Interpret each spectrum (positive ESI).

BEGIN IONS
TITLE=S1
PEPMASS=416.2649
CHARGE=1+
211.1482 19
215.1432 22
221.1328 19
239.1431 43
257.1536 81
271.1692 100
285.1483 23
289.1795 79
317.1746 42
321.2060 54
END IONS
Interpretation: Likely formula C21H34O7 ([M+NH4]+, ion C21H38NO7+). (p = 0.88). Retention 578 s.
Annotated peaks: 211.1482 C16H19+; 215.1432 C15H19O+; 221.1328 C17H17+; 271.1692 C18H23O2+; 285.1483 C18H21O3+; 289.1795 C18H25O3+; 317.1746 C19H25O4+ (C2H13NO3 lost); 321.2060 C19H29O4+ (C2H9NO3 lost)

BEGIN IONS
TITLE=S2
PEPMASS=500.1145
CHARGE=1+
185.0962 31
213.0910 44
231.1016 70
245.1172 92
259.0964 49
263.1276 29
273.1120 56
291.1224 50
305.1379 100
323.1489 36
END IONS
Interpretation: Tentative formulas, best first: C19H22N3O13+, score 0.19. Retention 565 s.

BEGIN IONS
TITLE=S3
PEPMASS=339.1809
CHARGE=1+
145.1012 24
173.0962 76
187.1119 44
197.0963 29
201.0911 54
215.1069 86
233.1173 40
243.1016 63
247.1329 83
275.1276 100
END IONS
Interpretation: Likely formula C18H26O6 ([M+H]+, ion C18H27O6+). (p = 0.89). Retention 580 s.
Annotated peaks: 173.0962 C12H13O+; 187.1119 C13H15O+; 233.1173 C14H17O3+; 243.1016 C15H15O3+ (C3H12O3 lost); 247.1329 C15H19O3+ (C3H8O3 lost); 275.1276 C16H19O4+ (C2H8O2 lost)

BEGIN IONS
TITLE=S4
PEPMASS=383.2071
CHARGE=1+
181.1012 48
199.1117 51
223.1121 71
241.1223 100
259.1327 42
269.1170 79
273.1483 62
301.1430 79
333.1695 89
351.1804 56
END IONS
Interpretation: Tentative composition C20H31O7+. (p = 0.63). Retention 587 s.
Annotated peaks: 181.1012 C14H13+; 199.1117 C14H15O+; 269.1170 C17H17O3+; 273.1483 C17H21O3+; 301.1430 C18H21O4+ (C2H10O3 lost); 333.1695 C19H25O5+ (CH6O2 lost); 351.1804 C19H27O6+ (CH4O lost)

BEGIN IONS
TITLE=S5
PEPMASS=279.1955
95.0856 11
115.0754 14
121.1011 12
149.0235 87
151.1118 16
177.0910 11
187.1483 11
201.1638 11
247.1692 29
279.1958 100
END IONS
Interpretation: Ion formula C17H27O3+; adduct and structure open. (p = 1.00). Retention 632 s.
Annotated peaks: 95.0856 C7H11+; 115.0754 C6H11O2+; 121.1011 C9H13+; 151.1118 C10H15O+; 177.0910 C11H13O2+; 187.1483 C14H19+ (C3H8O3 lost); 201.1638 C15H21+ (C2H6O3 lost); 247.1692 C16H23O2+ (CH4O lost); 279.1958 precursor

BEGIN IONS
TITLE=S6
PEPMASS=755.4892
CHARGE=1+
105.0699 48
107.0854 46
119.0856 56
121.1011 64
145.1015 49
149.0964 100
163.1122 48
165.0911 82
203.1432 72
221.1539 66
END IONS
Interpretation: Tentative formulas, best first: C48H67O7+, score 0.63. Top candidate: [M+H]+ of C48H66O7. If C48H67O7+: peaks explained: 221.1539 C14H21O2+, 203.1432 C14H19O+, 165.0911 C10H13O2+, 163.1122 C11H15O+, 149.0964 C10H13O+, 121.1011 C9H13+, 119.0856 C9H11+, 107.0854 C8H11+, 105.0699 C8H9+. Retention 640 s.

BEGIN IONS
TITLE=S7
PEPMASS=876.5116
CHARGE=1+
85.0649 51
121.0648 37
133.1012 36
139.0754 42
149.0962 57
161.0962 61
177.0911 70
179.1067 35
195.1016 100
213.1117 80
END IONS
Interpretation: Tentatively CC1=CC(C)CC2(C)CCC(O2)C23CCC(C)(CC(O2)C2OC(C)(CC2=O)C2OC4(CCCC(O4)C(C)C(=O)OC4CC(C5(O)OCCC(C)C5O)OC4C=C1)CCC2O)O3 or a related isomer (C47H70O14, [M+NH4]+). (p = 0.51). Retention 638 s.
Annotated peaks: 85.0649 C5H9O+; 121.0648 C8H9O+; 133.1012 C10H13+; 139.0754 C8H11O2+; 149.0962 C10H13O+; 161.0962 C11H13O+; 177.0911 C11H13O2+; 179.1067 C11H15O2+; 195.1016 C11H15O3+; 213.1117 C11H17O4+

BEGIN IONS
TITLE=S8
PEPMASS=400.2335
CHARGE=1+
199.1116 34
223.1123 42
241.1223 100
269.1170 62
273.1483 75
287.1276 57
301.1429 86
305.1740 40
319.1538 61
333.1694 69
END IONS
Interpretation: Likely formula C20H30O7 ([M+NH4]+, ion C20H34NO7+). (p = 0.96). Retention 542 s.
Annotated peaks: 199.1116 C14H15O+; 269.1170 C17H17O3+; 273.1483 C17H21O3+; 287.1276 C17H19O4+; 301.1429 C18H21O4+ (C2H13NO3 lost); 305.1740 C18H25O4+ (C2H9NO3 lost); 319.1538 C18H23O5+ (C2H11NO2 lost); 333.1694 C19H25O5+ (CH9NO2 lost)

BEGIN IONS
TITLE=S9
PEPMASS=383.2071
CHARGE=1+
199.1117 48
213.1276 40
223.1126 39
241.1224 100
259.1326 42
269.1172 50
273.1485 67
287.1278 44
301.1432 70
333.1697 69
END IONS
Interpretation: Tentative composition C20H31O7+. (p = 0.63). Retention 543 s.
Annotated peaks: 199.1117 C14H15O+; 269.1172 C17H17O3+; 273.1485 C17H21O3+; 287.1278 C17H19O4+ (C3H12O3 lost); 301.1432 C18H21O4+ (C2H10O3 lost); 333.1697 C19H25O5+ (CH6O2 lost)

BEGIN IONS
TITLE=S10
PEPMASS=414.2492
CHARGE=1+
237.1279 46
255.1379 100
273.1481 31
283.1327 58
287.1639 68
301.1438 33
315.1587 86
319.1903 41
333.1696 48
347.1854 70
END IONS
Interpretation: Likely formula C21H32O7 ([M+NH4]+, ion C21H36NO7+). (p = 0.99). Retention 568 s.
Annotated peaks: 283.1327 C18H19O3+; 287.1639 C18H23O3+; 301.1438 C18H21O4+; 315.1587 C19H23O4+ (C2H13NO3 lost); 319.1903 C19H27O4+ (C2H9NO3 lost); 333.1696 C19H25O5+ (C2H11NO2 lost); 347.1854 C20H27O5+ (CH9NO2 lost)

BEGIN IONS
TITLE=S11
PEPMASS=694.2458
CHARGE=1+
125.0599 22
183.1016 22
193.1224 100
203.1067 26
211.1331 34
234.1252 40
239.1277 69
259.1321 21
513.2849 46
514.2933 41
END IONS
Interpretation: Small ions: 125.0599 C7H9O2+. Tentative formulas, best first: C31H40N3O15+, score 0.34. Retention 630 s.

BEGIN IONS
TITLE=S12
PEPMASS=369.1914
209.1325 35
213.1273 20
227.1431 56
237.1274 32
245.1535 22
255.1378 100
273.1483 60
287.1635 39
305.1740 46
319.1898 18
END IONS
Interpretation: Likely formula C19H28O7 ([M+H]+, ion C19H29O7+). (p = 0.82). Retention 551 s.
Annotated peaks: 209.1325 C16H17+; 227.1431 C16H19O+; 237.1274 C17H17O+; 245.1535 C16H21O2+; 255.1378 C17H19O2+; 273.1483 C17H21O3+ (C2H8O4 lost); 287.1635 C18H23O3+ (CH6O4 lost); 305.1740 C18H25O4+ (CH2O2 + H2O lost)

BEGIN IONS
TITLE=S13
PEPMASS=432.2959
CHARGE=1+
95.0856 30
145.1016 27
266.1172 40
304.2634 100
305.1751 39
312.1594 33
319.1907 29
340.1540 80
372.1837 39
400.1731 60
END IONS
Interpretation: Tentative composition C22H42NO7+. (p = 0.71). Retention 533 s.
Annotated peaks: 95.0856 C7H11+; 304.2634 C20H34NO+; 319.1907 C19H27O4+

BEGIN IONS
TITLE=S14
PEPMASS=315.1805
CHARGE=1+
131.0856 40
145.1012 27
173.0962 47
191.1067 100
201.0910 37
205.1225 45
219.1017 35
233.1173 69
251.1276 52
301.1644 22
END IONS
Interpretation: Likely formula C16H26O6 ([M+H]+, ion C16H27O6+). (p = 0.91). Retention 564 s.
Annotated peaks: 131.0856 C10H11+; 173.0962 C12H13O+; 201.0910 C13H13O2+; 205.1225 C13H17O2+; 219.1017 C13H15O3+ (C3H12O3 lost); 233.1173 C14H17O3+ (C2H10O3 lost); 251.1276 C14H19O4+ (C2H8O2 lost); 301.1644 C15H25O6+ (CH2 lost)

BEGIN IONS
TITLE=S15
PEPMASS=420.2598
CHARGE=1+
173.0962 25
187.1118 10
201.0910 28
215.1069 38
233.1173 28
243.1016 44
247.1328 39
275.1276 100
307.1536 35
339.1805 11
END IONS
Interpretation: Tentative composition C20H38NO8+. Another ion of the same compound would help confirm this. Some main peaks are unassigned, so the spectrum may be mixed. Retention 562 s.

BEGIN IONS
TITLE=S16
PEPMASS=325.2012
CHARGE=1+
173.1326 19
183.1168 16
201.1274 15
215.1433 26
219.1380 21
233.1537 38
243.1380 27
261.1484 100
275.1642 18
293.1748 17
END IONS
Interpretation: Likely formula C18H28O5 ([M+H]+, ion C18H29O5+). (p = 0.88). Retention 592 s.
Annotated peaks: 173.1326 C13H17+; 215.1433 C15H19O+; 219.1380 C14H19O2+; 233.1537 C15H21O2+ (C3H8O3 lost); 243.1380 C16H19O2+ (C2H10O3 lost); 261.1484 C16H21O3+ (C2H8O2 lost); 275.1642 C17H23O3+ (CH6O2 lost); 293.1748 C17H25O4+ (CH4O lost)

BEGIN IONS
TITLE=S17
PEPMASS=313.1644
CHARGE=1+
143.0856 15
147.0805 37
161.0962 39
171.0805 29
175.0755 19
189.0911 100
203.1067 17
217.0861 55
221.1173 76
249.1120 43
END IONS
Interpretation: Likely formula C16H24O6 ([M+H]+, ion C16H25O6+). (p = 0.92). Retention 558 s.
Annotated peaks: 143.0856 C11H11+; 147.0805 C10H11O+; 161.0962 C11H13O+; 171.0805 C12H11O+; 203.1067 C13H15O2+; 217.0861 C13H13O3+ (C3H12O3 lost); 221.1173 C13H17O3+ (C3H8O3 lost); 249.1120 C14H17O4+ (C2H8O2 lost)

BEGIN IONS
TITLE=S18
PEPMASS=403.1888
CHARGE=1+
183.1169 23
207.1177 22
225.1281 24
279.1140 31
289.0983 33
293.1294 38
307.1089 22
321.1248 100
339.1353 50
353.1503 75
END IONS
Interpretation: Unknown. Retention 579 s.

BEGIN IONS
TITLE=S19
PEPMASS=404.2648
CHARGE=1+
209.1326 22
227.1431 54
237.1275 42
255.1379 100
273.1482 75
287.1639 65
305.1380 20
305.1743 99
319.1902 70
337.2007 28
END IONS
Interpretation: Likely formula C20H34O7 ([M+NH4]+, ion C20H38NO7+). (p = 0.84). Retention 539 s.
Annotated peaks: 209.1326 C16H17+; 273.1482 C17H21O3+; 287.1639 C18H23O3+; 305.1743 C18H25O4+ (C2H13NO3 lost); 319.1902 C19H27O4+ (CH11NO3 lost); 337.2007 C19H29O5+ (CH9NO2 lost)

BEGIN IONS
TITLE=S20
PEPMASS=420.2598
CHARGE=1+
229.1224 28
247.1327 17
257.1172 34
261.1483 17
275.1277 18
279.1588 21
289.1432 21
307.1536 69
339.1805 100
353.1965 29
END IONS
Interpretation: Tentative composition C20H38NO8+. (p = 0.56). Retention 583 s.
Annotated peaks: 229.1224 C15H17O2+; 289.1432 C17H21O4+; 307.1536 C17H23O5+; 339.1805 C18H27O6+ (C2H11NO2 lost); 353.1965 C19H29O6+ (CH9NO2 lost)

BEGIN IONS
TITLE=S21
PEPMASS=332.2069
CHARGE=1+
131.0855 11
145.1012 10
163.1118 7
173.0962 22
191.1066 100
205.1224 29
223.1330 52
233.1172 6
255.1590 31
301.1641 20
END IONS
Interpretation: Likely formula C16H26O6 ([M+NH4]+, ion C16H30NO6+). (p = 0.97). Retention 558 s.
Annotated peaks: 131.0855 C10H11+; 163.1118 C11H15O+; 173.0962 C12H13O+; 205.1224 C13H17O2+; 223.1330 C13H19O3+; 233.1172 C14H17O3+ (C2H13NO3 lost); 255.1590 C14H23O4+ (C2H7NO2 lost); 301.1641 C15H25O6+ (CH5N lost)

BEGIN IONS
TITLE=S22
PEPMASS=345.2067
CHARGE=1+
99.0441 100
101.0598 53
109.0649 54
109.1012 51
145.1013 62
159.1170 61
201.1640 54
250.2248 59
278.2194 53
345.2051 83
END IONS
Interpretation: Tentative composition C21H29O4+. A better scan would help confirm this. (p = 0.89). Retention 642 s.
Annotated peaks: 99.0441 C5H7O2+; 101.0598 C5H9O2+; 109.0649 C7H9O+; 109.1012 C8H13+; 159.1170 C12H15+; 201.1640 C15H21+; 345.2051 precursor

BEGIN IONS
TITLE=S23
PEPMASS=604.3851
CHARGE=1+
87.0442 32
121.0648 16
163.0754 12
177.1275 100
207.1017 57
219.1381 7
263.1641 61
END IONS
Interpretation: [M+NH4]+ of C34H50O8, probably Cc1cc(CCC(=O)OCCOCCOCCOC(=O)CCc2cc(C)c(O)c(C(C)(C)C)c2)cc(C(C)(C)C)c1O. Likely class: Benzene and substituted derivatives. (p = 0.85). Retention 639 s.
Structure candidates for C34H50O8 [M+NH4]+, most likely first: Cc1cc(CCC(=O)OCCOCCOCCOC(=O)CCc2cc(C)c(O)c(C(C)(C)C)c2)cc(C(C)(C)C)c1O 0.85; other 0.15
Annotated peaks: 87.0442 C4H7O2+; 121.0648 C8H9O+; 163.0754 C10H11O2+; 177.1275 C12H17O+ (piece *Cc1cc(C)c(O)c(C(C)(C)C)c1); 207.1017 C12H15O3+; 219.1381 C14H19O2+ (piece *C(=O)CCc1cc(C)c(O)c(C(C)(C)C)c1); 263.1641 C16H23O3+ (piece *CCOC(=O)CCc1cc(C)c(O)c(C(C)(C)C)c1)

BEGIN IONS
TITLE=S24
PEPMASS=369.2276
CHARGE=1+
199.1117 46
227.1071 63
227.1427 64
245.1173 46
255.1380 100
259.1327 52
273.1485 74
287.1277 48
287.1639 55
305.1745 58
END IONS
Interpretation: Likely formula C20H32O6 ([M+H]+, ion C20H33O6+). (p = 0.84). Retention 554 s.
Annotated peaks: 199.1117 C14H15O+; 255.1380 C17H19O2+; 273.1485 C17H21O3+ (C3H12O3 lost); 287.1639 C18H23O3+ (C2H10O3 lost); 305.1745 C18H25O4+ (C2H8O2 lost)

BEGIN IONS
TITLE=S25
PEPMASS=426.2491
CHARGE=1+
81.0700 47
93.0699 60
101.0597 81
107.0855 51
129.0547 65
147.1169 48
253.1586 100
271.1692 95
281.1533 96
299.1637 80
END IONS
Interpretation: Likely formula C22H32O7 ([M+NH4]+, ion C22H36NO7+). (p = 0.98). Retention 609 s.
Annotated peaks: 81.0700 C6H9+; 93.0699 C7H9+; 101.0597 C5H9O2+; 107.0855 C8H11+; 129.0547 C6H9O3+; 147.1169 C11H15+; 281.1533 C19H21O2+; 299.1637 C19H23O3+

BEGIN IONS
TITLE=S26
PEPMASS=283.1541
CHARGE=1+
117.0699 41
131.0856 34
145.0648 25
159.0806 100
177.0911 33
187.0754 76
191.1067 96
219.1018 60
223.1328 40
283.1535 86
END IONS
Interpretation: Ion formula C15H23O5+; adduct and structure open. (p = 0.91). Retention 542 s.
Annotated peaks: 117.0699 C9H9+; 131.0856 C10H11+; 145.0648 C10H9O+; 177.0911 C11H13O2+; 187.0754 C12H11O2+ (C3H12O3 lost); 191.1067 C12H15O2+ (C3H8O3 lost); 219.1018 C13H15O3+ (C2H8O2 lost); 223.1328 C13H19O3+ (C2H4O2 lost); 283.1535 precursor

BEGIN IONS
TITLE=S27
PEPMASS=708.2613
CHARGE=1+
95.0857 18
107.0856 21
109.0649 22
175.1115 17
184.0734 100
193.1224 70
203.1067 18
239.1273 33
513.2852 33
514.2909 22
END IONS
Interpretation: Small ions: 109.0649 C7H9O+, 107.0856 C8H11+, 95.0857 C7H11+. Tentative formulas, best first: C32H42N3O15+, score 0.27. Retention 643 s.

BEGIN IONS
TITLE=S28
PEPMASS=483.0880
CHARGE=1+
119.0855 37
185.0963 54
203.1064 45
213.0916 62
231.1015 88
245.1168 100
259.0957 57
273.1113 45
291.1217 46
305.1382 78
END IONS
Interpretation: Small ions: 119.0855 C9H11+. Retention 568 s.

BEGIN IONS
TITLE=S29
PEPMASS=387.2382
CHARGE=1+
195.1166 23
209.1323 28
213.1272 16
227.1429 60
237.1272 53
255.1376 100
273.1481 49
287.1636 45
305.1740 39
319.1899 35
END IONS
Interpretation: Likely calcium adduct ion: CaC15H38N3O4Na+. (p = 0.57). Retention 548 s.

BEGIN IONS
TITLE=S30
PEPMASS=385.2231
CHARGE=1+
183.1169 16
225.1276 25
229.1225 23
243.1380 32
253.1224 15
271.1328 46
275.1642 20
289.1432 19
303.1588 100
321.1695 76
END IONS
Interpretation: Likely calcium adduct ion: CaC14H37N2O7+. (p = 0.69). Retention 569 s.

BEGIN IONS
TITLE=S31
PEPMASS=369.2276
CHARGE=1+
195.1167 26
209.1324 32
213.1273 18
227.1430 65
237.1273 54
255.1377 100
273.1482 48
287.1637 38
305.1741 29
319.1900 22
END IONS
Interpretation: Likely formula C20H32O6 ([M+H]+, ion C20H33O6+). (p = 0.82). Retention 548 s.
Annotated peaks: 195.1167 C15H15+; 237.1273 C17H17O+; 255.1377 C17H19O2+; 273.1482 C17H21O3+ (C3H12O3 lost); 287.1637 C18H23O3+ (C2H10O3 lost); 305.1741 C18H25O4+ (C2H8O2 lost); 319.1900 C19H27O4+ (CH6O2 lost)

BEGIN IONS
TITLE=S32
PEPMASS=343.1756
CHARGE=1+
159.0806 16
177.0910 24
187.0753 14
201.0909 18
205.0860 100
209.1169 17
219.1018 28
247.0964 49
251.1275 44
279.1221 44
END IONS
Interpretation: Likely formula C17H26O7 ([M+H]+, ion C17H27O7+). (p = 0.88). Retention 538 s.
Annotated peaks: 159.0806 C11H11O+; 177.0910 C11H13O2+; 187.0753 C12H11O2+; 209.1169 C12H17O3+; 247.0964 C14H15O4+ (C3H12O3 lost); 251.1275 C14H19O4+ (C3H8O3 lost); 279.1221 C15H19O5+ (C2H8O2 lost)

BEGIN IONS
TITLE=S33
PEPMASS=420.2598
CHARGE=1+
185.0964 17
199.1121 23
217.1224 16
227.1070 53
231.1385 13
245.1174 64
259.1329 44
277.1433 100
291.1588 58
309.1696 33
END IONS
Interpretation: Tentative composition C20H38NO8+. Another ion of the same compound would help confirm this. (p = 0.88). Retention 570 s.
Annotated peaks: 185.0964 C13H13O+; 199.1121 C14H15O+; 217.1224 C14H17O2+; 227.1070 C15H15O2+; 231.1385 C15H19O2+; 291.1588 C17H23O4+; 309.1696 C17H25O5+

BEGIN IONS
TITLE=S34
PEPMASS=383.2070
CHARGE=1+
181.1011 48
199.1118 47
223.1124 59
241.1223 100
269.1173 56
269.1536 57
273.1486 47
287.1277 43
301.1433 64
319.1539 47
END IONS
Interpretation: Tentative composition C20H31O7+. (p = 0.63). Retention 573 s.
Annotated peaks: 181.1011 C14H13+; 199.1118 C14H15O+; 269.1173 C17H17O3+; 269.1536 C18H21O2+; 273.1486 C17H21O3+; 287.1277 C17H19O4+ (C3H12O3 lost); 301.1433 C18H21O4+ (C2H10O3 lost); 319.1539 C18H23O5+ (C2H8O2 lost)

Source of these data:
Source given for the study: environmental samples
Acquired on: Q Exactive
Preparation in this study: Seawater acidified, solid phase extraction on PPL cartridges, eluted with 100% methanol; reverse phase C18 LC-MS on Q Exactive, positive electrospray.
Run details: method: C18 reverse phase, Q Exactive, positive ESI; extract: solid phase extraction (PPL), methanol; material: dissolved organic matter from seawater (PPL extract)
Dataset: Lab ETNP 2017 and 2018
Keywords: DOM, marine metabolomes
Accession: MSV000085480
